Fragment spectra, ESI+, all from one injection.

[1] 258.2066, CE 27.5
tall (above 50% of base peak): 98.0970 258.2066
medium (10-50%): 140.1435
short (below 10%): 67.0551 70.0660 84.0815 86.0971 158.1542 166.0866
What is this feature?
C14H28NO3+; most likely C14H27NO3 as [M+H]+. No structure assigned. Confidence 0.71.
Peaks:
- 258.2066: C14H28NO3+ (precursor)
- 158.1542: C9H20NO+
- 140.1435: C9H18N+
- 98.0970: C6H12N+
- 86.0971: C5H12N+
- 84.0815: C5H10N+
- 70.0660: C4H8N+
- 67.0551: C5H7+

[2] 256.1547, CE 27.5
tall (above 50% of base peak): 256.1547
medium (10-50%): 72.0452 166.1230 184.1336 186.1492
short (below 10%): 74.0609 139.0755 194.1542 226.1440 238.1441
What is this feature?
Ion formula probably C13H22NO4+. Confidence 0.72.
Peaks:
- 256.1547: C13H22NO4+ (precursor)
- 238.1441: C13H20NO3+ (H2O lost)
- 226.1440: C12H20NO3+ (CH2O lost)
- 194.1542: C12H20NO+ (CH2O3 lost)
- 186.1492: C10H20NO2+ (C3H2O2 lost)
- 184.1336: C10H18NO2+ (C3H4O2 lost)
- 166.1230: C10H16NO+ (C3H6O3 lost)
- 139.0755: C8H11O2+
- 74.0609: C3H8NO+
- 72.0452: C3H6NO+

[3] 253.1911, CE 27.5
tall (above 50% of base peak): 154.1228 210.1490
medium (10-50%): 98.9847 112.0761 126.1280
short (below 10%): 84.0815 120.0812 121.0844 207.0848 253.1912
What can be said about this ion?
Candidate ion formulas, none certain: C14H25N2O2+, score 0.57. Under C14H25N2O2+: peaks explained: 210.1490 C12H20NO2+, 154.1228 C9H16NO+, 126.1280 C8H16N+, 120.0812 C8H10N+, 112.0761 C6H10NO+, 84.0815 C5H10N+. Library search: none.

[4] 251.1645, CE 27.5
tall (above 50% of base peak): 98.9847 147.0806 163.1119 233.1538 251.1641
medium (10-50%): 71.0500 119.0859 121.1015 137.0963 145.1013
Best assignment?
C15H23O3+; most likely C15H22O3 as [M+H]+. No structure assigned. Confidence 0.80.
Peaks:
- 251.1641: C15H23O3+ (precursor)
- 233.1538: C15H21O2+ (H2O lost)
- 163.1119: C11H15O+ (C4H8O2 lost)
- 147.0806: C10H11O+
- 145.1013: C11H13+
- 137.0963: C9H13O+
- 121.1015: C9H13+
- 119.0859: C9H11+
- 71.0500: C4H7O+

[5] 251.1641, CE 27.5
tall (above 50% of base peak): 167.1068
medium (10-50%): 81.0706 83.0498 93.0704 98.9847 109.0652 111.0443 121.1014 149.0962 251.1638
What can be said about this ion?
C15H23O3+; most likely C15H22O3 as [M+H]+. No structure assigned. Confidence 0.80.
Peaks:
- 251.1638: C15H23O3+ (precursor)
- 167.1068: C10H15O2+ (C5H8O lost)
- 149.0962: C10H13O+
- 121.1014: C9H13+
- 111.0443: C6H7O2+
- 109.0652: C7H9O+
- 93.0704: C7H9+
- 83.0498: C5H7O+
- 81.0706: C6H9+

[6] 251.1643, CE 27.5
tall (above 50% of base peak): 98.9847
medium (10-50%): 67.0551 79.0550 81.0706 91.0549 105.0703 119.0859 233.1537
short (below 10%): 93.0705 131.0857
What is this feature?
Composition C15H23O3+; not identified further. Confidence 1.00.
Peaks:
- 233.1537: C15H21O2+ (H2O lost)
- 131.0857: C10H11+
- 119.0859: C9H11+
- 105.0703: C8H9+
- 93.0705: C7H9+
- 91.0549: C7H7+
- 81.0706: C6H9+
- 79.0550: C6H7+
- 67.0551: C5H7+

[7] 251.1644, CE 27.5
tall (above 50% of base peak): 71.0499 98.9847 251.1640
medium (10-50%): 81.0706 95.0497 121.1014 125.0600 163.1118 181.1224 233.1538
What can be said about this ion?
C15H23O3+; most likely C15H22O3 as [M+H]+. No structure assigned. Confidence 0.73.
Peaks:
- 251.1640: C15H23O3+ (precursor)
- 233.1538: C15H21O2+ (H2O lost)
- 181.1224: C11H17O2+ (C4H6O lost)
- 163.1118: C11H15O+ (C4H8O2 lost)
- 125.0600: C7H9O2+
- 121.1014: C9H13+
- 95.0497: C6H7O+
- 81.0706: C6H9+
- 71.0499: C4H7O+

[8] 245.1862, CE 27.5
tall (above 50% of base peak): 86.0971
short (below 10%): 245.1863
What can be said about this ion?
Tentatively Leucylleucine, CC(C)CC(N)C(=O)NC(CC(C)C)C(=O)O or a related isomer (C12H24N2O3, [M+H]+). Likely class: Carboxylic acids and derivatives. Confidence 0.53.
Peaks:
- 245.1863: C12H25N2O3+ (precursor)
- 86.0971: C5H12N+
Chance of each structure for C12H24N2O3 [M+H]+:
- Leucylleucine, CC(C)CC(N)C(=O)NC(CC(C)C)C(=O)O 0.53
- H-Leu-Ile-OH, CCC(C)C(NC(=O)C(N)CC(C)C)C(=O)O 0.07
- H-Ile-Leu-OH, CCC(C)C(N)C(=O)NC(CC(C)C)C(=O)O 0.04
- something else 0.36

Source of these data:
Organism listed for the study: Sedum alfredii
MS platform: Q Exactive
Study: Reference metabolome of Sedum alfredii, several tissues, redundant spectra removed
